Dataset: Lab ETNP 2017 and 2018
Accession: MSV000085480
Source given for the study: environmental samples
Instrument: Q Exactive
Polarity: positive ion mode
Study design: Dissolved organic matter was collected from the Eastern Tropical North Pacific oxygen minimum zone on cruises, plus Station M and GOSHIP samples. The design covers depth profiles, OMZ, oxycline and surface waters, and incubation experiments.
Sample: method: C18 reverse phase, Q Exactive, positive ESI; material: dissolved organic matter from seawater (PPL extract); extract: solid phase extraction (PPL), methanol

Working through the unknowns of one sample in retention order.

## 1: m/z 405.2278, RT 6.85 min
387.177 (100), 369.168 (90), 119.086 (87, C9H11+), 107.086 (80, C8H11+), 405.231 (79, C23H33O6+ precursor), 157.101 (79, C12H13+), 109.065 (75, C7H9O+), 105.070 (74, C8H9+), 373.164 (73), 91.054 (71, C7H7+), 93.070 (71, C7H9+), 173.096 (67, C12H13O+), 159.117 (67, C12H15+), 341.176 (66, C21H25O4+)
Result: C23H33O6+; most likely C23H32O6 as [M+H]+. No structure assigned. Confidence 0.83.

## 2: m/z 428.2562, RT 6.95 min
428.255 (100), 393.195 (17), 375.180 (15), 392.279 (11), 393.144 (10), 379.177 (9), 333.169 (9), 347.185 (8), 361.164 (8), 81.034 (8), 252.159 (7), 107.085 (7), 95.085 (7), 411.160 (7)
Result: Losses from the precursor: HCl to 392.279. By mass alone: 107.085 C8H11+, 95.085 C7H11+, 81.034 C5H5O+. No formula scored well. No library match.

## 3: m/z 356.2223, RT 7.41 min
356.222 (100, C22H30NO3+ precursor), 105.070 (86, C8H9+), 131.086 (64, C10H11+), 321.169 (63), 80.050 (51, C5H6N+), 91.054 (47, C7H7+), 339.180 (34), 303.160 (34), 129.070 (31, C10H9+), 275.163 (30, C17H23O3+), 119.085 (30, C9H11+), 307.153 (27), 79.054 (26, C6H7+), 145.101 (26)
Result: Tentative composition C22H30NO3+. Confidence 0.84.

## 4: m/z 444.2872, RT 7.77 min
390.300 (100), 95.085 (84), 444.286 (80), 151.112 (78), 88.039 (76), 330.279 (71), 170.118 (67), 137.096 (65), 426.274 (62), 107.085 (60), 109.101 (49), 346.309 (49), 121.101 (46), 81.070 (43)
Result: Losses from the precursor: H3PO4 to 346.309. By mass alone: 170.118 C9H16NO2+, 151.112 C10H15O+, 137.096 C9H13O+, 109.101 C8H13+, 107.085 C8H11+, 95.085 C7H11+, 88.039 C3H6NO2+, 81.070 C6H9+. Formula candidates: C24H43ClNO4+ (95% of fragment height). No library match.

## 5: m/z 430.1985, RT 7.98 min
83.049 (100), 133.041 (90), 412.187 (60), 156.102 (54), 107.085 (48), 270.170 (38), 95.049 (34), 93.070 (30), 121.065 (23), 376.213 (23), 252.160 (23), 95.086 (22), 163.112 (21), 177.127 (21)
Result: Losses from the precursor: H2O to 412.187. Formula candidates: C20H33NO7P+ (96% of fragment height). The first would be C20H32NO7P as [M+H]+. If C20H33NO7P+: fragments: 412.187 C20H31NO6P+, 270.170 C14H24NO4+, 252.160 C14H22NO3+, 177.127 C12H17O+, 163.112 C11H15O+, 156.102 C8H14NO2+, 121.065 C8H9O+, 107.085 C8H11+, 95.086 C7H11+, 95.049 C6H7O+, 93.070 C7H9+, 83.049 C5H7O+. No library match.

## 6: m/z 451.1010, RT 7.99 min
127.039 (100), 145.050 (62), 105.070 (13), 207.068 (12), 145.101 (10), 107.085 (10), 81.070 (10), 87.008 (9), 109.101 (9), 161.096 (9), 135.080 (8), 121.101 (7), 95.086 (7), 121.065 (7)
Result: By mass alone: 145.050 C6H9O4+, 127.039 C6H7O3+, 121.065 C8H9O+, 109.101 C8H13+, 107.085 C8H11+, 105.070 C8H9+, 95.086 C7H11+, 87.008 C3H3O3+, 81.070 C6H9+. No formula scored well. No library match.

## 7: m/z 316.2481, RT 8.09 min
85.028 (100, C4H5O2+), 316.250 (48, C17H34NO4+ precursor), 249.149 (26), 267.159 (23), 137.060 (18, C8H9O2+), 189.128 (16), 195.101 (16), 179.143 (13), 281.174 (9), 107.085 (8, C8H11+), 299.127 (8), 298.149 (7), 239.165 (7, C14H23O3+), 99.044 (7, C5H7O2+)
Result: Tentative composition C17H34NO4+. Confidence 0.85.

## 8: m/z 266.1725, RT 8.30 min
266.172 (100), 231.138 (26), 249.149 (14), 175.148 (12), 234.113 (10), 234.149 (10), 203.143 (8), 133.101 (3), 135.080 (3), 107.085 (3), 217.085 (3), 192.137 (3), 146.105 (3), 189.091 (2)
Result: The ion is C13H25NNaO3+. Another ion of the same compound would help confirm this.

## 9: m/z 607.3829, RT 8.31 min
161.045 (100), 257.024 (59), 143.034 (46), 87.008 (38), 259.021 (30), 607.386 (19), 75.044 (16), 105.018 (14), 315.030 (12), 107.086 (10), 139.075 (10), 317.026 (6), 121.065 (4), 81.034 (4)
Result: By mass alone: 161.045 C6H9O5+, 143.034 C6H7O4+, 107.086 C8H11+, 105.018 C3H5O4+, 87.008 C3H3O3+, 75.044 C3H7O2+. No formula scored well. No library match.

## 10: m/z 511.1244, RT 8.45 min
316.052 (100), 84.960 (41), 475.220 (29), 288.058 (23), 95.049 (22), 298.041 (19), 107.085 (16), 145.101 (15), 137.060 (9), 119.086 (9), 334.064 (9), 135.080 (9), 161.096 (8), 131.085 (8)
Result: By mass alone: 131.085 C10H11+, 119.086 C9H11+, 107.085 C8H11+, 95.049 C6H7O+. No formula scored well. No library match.

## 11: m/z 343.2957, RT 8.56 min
240.232 (100, C15H30NO+), 101.042 (9), 95.085 (6, C7H11+), 107.086 (4, C8H11+), 87.026 (4), 93.070 (4), 81.070 (4), 157.102 (4), 169.103 (3), 109.101 (3), 325.179 (3), 187.112 (3), 123.081 (3), 297.185 (3)
Result: The ion is C19H39N2O3+. Likely class: Carboxylic acids and derivatives. Confidence 1.00.
Structure candidates, most likely first: Lauramidopropyl betaine, CCCCCCCCCCCC(=O)NCCC[N+](C)(C)CC(=O)[O-] as [M+H]+ 0.30; acetyloxy-[3-(dodecanoylamino)propyl]-dimethylazanium, CCCCCCCCCCCC(=O)NCCC[N+](C)(C)OC(C)=O as [M]+ 0.05; other 0.65

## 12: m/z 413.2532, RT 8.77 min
85.028 (100, C4H5O2+), 221.117 (93, C13H17O3+), 395.244 (63), 175.112 (37, C12H15O+), 219.085 (19), 81.070 (12, C6H9+), 277.180 (12, C17H25O3+), 203.106 (11, C13H15O2+), 133.101 (11), 145.101 (11), 83.049 (11, C5H7O+), 95.085 (10, C7H11+), 121.101 (10), 109.102 (10, C8H13+)
Result: C22H37O7+; most likely C22H36O7 as [M+H]+. No structure assigned. Confidence 0.76.

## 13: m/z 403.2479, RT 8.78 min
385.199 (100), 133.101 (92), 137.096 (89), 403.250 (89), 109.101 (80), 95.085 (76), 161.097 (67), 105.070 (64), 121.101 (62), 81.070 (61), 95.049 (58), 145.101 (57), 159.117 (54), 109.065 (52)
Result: By mass alone: 159.117 C12H15+, 137.096 C9H13O+, 109.101 C8H13+, 109.065 C7H9O+, 105.070 C8H9+, 95.085 C7H11+, 95.049 C6H7O+, 81.070 C6H9+. No formula scored well. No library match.

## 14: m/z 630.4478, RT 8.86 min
630.446 (100, C36H60N3O6+ precursor), 612.436 (22, C36H58N3O5+), 594.424 (10), 93.070 (9, C7H9+), 98.096 (8, C6H12N+), 107.086 (8, C8H11+), 137.095 (7, C9H13O+), 95.085 (7, C7H11+), 109.065 (6, C7H9O+), 513.202 (6), 216.091 (6), 119.085 (5, C9H11+), 408.653 (5), 193.127 (5)
Result: [M+H]+ of C36H59N3O6; a weak lead is CCC1C=CCCC2(CC3CCC4C(C(=O)OCCCCCCCCCCCCCC(=O)[O-])C5(CCCC(C)O5)NC(=[N+]34)N2)O1 or something close to it. Confidence 0.58.
Structure candidates for C36H59N3O6 [M+H]+, most likely first: CCC1C=CCCC2(CC3CCC4C(C(=O)OCCCCCCCCCCCCCC(=O)[O-])C5(CCCC(C)O5)NC(=[N+]34)N2)O1 0.58; other 0.42

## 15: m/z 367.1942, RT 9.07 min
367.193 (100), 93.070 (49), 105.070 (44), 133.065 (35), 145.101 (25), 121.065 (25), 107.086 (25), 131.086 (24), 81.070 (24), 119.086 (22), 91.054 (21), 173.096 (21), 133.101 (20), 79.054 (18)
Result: Formula candidates: C20H31O4S+ (96% of fragment height). The first would be C20H30O4S as [M+H]+. If C20H31O4S+: main product ions: 173.096 C12H13O+, 133.065 C9H9O+, 131.086 C10H11+, 121.065 C8H9O+, 119.086 C9H11+, 107.086 C8H11+, 105.070 C8H9+, 93.070 C7H9+, 91.054 C7H7+, 81.070 C6H9+, 79.054 C6H7+. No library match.

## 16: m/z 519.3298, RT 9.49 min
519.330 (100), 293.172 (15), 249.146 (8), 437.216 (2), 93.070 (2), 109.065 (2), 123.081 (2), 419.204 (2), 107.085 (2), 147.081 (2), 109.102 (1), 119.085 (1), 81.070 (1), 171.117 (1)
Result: By mass alone: 171.117 C13H15+, 123.081 C8H11O+, 119.085 C9H11+, 109.102 C8H13+, 109.065 C7H9O+, 107.085 C8H11+, 93.070 C7H9+, 81.070 C6H9+. Formula candidates: C28H48NaO7+ (91% of fragment height). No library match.

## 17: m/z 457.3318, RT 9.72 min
457.331 (100, C29H45O4+ precursor), 439.323 (72), 277.180 (42, C17H25O3+), 95.085 (37, C7H11+), 107.086 (33, C8H11+), 121.101 (28), 109.101 (24, C8H13+), 93.070 (24, C7H9+), 421.311 (21, C29H41O2+), 119.085 (20, C9H11+), 133.101 (19), 81.070 (18, C6H9+), 97.101 (18, C7H13+), 83.086 (18, C6H11+)
Result: The ion is C29H45O4+. Confidence 1.00.

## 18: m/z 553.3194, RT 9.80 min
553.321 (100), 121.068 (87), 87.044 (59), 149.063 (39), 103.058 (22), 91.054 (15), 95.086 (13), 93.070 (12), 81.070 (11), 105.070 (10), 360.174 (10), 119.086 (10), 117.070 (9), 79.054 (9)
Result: Formula candidates: C30H49O7S+ (96% of fragment height). If C30H49O7S+: peaks explained: 149.063 C6H13O2S+, 121.068 C5H13OS+, 119.086 C9H11+, 117.070 C9H9+, 105.070 C8H9+, 103.058 C5H11S+, 95.086 C7H11+, 93.070 C7H9+, 91.054 C7H7+, 87.044 C4H7O2+, 81.070 C6H9+, 79.054 C6H7+. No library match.

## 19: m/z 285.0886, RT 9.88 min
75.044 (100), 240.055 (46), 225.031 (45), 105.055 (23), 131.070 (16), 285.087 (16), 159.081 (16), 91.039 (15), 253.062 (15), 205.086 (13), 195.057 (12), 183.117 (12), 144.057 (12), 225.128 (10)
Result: Losses from the precursor: CH4O to 253.062. By mass alone: 131.070 C6H11O3+, 105.055 C4H9O3+, 91.039 C3H7O3+, 75.044 C3H7O2+. Formula candidates: C13H18O5P+ (85% of fragment height); C14H18ClO4+ (89% of fragment height). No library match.

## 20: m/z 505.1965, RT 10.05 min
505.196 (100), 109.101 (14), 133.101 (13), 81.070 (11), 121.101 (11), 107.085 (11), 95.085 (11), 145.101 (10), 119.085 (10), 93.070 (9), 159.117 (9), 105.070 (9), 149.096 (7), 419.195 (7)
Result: Losses from the precursor: C3H2O3 to 419.195. By mass alone: 159.117 C12H15+, 149.096 C10H13O+, 119.085 C9H11+, 109.101 C8H13+, 107.085 C8H11+, 105.070 C8H9+, 95.085 C7H11+, 93.070 C7H9+, 81.070 C6H9+. Formula candidates: C28H29N2O7+ (100% of fragment height). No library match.

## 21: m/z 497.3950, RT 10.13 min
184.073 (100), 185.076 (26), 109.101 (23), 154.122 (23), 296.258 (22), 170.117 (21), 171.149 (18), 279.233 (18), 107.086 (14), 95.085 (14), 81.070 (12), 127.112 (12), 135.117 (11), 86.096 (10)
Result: By mass alone: 171.149 C9H19N2O+, 170.117 C9H16NO2+, 154.122 C9H16NO+, 135.117 C10H15+, 127.112 C8H15O+, 109.101 C8H13+, 107.086 C8H11+, 95.085 C7H11+, 86.096 C5H12N+, 81.070 C6H9+. No formula scored well. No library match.

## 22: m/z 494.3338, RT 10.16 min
413.253 (100, C22H37O7+), 109.101 (28, C8H13+), 125.096 (24, C8H13O+), 203.128 (16, C10H19O4+), 97.101 (13, C7H13+), 107.085 (7, C8H11+), 173.117 (7, C9H17O3+), 135.080 (6), 153.091 (6, C9H13O2+), 155.107 (4), 83.086 (3), 81.070 (3), 119.086 (3), 430.280 (3)
Result: C24H48NO9+; most likely C24H44O9 as [M+NH4]+. No structure assigned. Confidence 0.87.

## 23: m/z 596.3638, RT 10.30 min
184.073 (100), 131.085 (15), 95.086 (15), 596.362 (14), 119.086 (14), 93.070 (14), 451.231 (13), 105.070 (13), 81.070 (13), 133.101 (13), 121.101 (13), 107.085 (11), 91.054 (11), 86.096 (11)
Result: By mass alone: 131.085 C10H11+, 119.086 C9H11+, 107.085 C8H11+, 105.070 C8H9+, 95.086 C7H11+, 93.070 C7H9+, 91.054 C7H7+, 86.096 C5H12N+, 81.070 C6H9+. No formula scored well. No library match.

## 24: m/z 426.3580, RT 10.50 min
85.029 (100, C4H5O2+), 426.357 (53, C25H48NO4+ precursor), 141.127 (47, C9H17O+), 193.122 (38, C12H17O2+), 194.126 (37), 109.101 (34, C8H13+), 142.131 (31), 268.162 (30), 137.096 (30, C9H13O+), 123.117 (19, C9H15+), 138.099 (19), 267.157 (16), 81.070 (16, C6H9+), 95.086 (15, C7H11+)
Result: Tentative composition C25H48NO4+. Confidence 0.83.

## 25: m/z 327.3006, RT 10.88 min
95.086 (100, C7H11+), 277.216 (84), 163.148 (77, C12H19+), 121.101 (75), 81.070 (72, C6H9+), 107.086 (63, C8H11+), 161.133 (56, C12H17+), 123.117 (55, C9H15+), 109.101 (53, C8H13+), 201.164 (53), 137.133 (52, C10H17+), 295.228 (44), 93.070 (41, C7H9+), 119.086 (40, C9H11+)
Result: The ion is C19H39N2O2+. Likely class: Carboxylic acids and derivatives. This scan alone may not settle the call. Confidence 0.95.

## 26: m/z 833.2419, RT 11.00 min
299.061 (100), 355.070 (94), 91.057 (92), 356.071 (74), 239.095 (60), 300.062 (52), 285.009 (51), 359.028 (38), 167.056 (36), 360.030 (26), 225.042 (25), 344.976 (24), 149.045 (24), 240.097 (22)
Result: Reads as siloxane background ion. Confidence 0.95.

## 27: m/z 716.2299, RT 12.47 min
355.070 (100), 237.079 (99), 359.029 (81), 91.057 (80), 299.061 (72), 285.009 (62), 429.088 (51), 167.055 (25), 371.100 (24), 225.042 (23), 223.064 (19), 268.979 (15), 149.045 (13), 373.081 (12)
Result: Reads as siloxane background ion. Confidence 0.95.
